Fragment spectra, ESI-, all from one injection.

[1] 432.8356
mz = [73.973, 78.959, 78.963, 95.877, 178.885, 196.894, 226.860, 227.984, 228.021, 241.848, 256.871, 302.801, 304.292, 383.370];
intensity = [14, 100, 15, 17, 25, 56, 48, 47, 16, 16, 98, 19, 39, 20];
Likely inorganic or metal-containing ion. Estimated probability 0.80. Retention time: 11.0 min. Collision energy 40.

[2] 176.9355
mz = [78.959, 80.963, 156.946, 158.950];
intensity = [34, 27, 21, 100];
Likely inorganic or metal-containing ion. Estimated probability 0.80. The spectrum may be mixed. Retention time: 11.2 min. Collision energy 40.

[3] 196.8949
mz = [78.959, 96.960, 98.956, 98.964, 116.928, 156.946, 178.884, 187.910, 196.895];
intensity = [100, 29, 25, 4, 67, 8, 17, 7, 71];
Likely inorganic or metal-containing ion. Estimated probability 0.80. The spectrum may be mixed. Retention time: 11.2 min. Collision energy 40.

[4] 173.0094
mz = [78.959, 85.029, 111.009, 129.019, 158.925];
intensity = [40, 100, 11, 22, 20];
Tentatively Aconitic acid, O=C(O)C=C(CC(=O)O)C(=O)O (C6H6O6, [M-H]-). Estimated probability 0.57. Retention time: 11.0 min. Collision energy 40.
Chance of each structure for C6H6O6 [M-H]-: Aconitic acid, O=C(O)C=C(CC(=O)O)C(=O)O (0.57); 3,4-dihydroxyhexa-2,4-dienedioic acid, O=C(O)C=C(O)C(O)=CC(=O)O (0.05); something else (0.38)

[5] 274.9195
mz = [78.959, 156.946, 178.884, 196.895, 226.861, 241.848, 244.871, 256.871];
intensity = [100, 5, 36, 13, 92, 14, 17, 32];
Likely inorganic or metal-containing ion. Estimated probability 0.80. The spectrum may be mixed. Retention time: 11.1 min. Collision energy 40.

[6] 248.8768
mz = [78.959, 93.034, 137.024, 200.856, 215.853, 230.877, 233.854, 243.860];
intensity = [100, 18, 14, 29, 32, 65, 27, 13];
Likely inorganic or metal-containing ion. Estimated probability 0.80. The spectrum may be mixed. Retention time: 11.1 min. Collision energy 40.

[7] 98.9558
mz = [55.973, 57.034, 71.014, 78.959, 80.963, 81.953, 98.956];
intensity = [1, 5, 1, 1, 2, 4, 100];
Likely inorganic or metal-containing ion. Estimated probability 0.80. Retention time: 11.2 min. Collision energy 40.

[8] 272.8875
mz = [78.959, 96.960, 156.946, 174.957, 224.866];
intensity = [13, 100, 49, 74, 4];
Likely inorganic or metal-containing ion. Estimated probability 0.80. The spectrum may be mixed. Retention time: 11.2 min. Collision energy 40.

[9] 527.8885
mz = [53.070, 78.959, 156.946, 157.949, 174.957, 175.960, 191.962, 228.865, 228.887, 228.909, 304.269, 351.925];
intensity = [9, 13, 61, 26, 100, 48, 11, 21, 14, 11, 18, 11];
Likely inorganic or metal-containing ion. Estimated probability 0.80. Retention time: 11.2 min. Collision energy 40.

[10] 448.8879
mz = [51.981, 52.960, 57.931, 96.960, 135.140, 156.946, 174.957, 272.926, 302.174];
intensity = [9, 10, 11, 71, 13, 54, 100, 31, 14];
Likely inorganic or metal-containing ion. Estimated probability 0.80. Retention time: 11.1 min. Collision energy 40.

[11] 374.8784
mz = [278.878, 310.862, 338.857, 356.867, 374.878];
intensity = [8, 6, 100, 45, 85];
Likely inorganic or metal-containing ion. Estimated probability 0.80. Retention time: 11.0 min. Collision energy 40.

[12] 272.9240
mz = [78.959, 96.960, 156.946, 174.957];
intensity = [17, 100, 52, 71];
Likely inorganic or metal-containing ion. Estimated probability 0.80. Retention time: 11.1 min. Collision energy 40.

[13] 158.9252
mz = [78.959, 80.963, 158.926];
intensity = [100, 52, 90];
Likely inorganic or metal-containing ion. Estimated probability 0.80. Retention time: 11.0 min. Collision energy 40.

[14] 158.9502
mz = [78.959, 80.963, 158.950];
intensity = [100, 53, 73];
Likely inorganic or metal-containing ion. Estimated probability 0.80. The spectrum may be mixed. Retention time: 11.0 min. Collision energy 40.

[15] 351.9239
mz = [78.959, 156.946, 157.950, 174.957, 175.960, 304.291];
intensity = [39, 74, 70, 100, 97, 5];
Likely inorganic or metal-containing ion. Estimated probability 0.80. Retention time: 11.0 min. Collision energy 40.

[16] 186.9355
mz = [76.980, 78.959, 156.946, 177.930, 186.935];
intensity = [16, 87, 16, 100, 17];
Likely inorganic or metal-containing ion. Estimated probability 0.80. Retention time: 11.0 min. Collision energy 40.

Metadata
Mass spectrometer: Thermo Q Exactive HF-X Orbitrap
Method: data-dependent MS/MS, negative mode
Run type: pooled QC
Run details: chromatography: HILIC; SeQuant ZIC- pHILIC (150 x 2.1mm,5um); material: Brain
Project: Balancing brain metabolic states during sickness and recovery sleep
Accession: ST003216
